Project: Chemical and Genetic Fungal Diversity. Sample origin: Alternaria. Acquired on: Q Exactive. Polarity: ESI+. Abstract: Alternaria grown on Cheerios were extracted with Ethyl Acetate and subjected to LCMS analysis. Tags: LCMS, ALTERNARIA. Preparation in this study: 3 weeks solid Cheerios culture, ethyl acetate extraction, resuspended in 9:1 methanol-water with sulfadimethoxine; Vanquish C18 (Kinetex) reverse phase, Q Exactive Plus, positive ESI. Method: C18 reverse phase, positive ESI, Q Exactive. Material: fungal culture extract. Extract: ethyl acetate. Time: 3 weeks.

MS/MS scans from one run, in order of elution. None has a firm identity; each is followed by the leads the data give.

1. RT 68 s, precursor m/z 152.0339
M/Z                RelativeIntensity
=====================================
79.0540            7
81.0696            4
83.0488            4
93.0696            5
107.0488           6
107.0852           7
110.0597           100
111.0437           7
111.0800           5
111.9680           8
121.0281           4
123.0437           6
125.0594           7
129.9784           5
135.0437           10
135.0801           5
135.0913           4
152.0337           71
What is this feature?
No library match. Formula: undetermined.

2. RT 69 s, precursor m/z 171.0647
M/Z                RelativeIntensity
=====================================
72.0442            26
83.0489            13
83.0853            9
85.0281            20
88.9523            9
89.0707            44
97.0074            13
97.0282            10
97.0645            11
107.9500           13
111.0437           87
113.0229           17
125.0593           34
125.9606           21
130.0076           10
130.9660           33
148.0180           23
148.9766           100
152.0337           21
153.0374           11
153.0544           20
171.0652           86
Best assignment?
Ion C8H11O4+, likely [M+H]+ of C8H10O4; structure open.

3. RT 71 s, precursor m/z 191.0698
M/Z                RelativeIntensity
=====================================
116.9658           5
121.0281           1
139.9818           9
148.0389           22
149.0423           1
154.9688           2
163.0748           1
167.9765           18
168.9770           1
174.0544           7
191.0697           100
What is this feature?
Composition C11H11O3+; not identified further. A better scan would help confirm this.
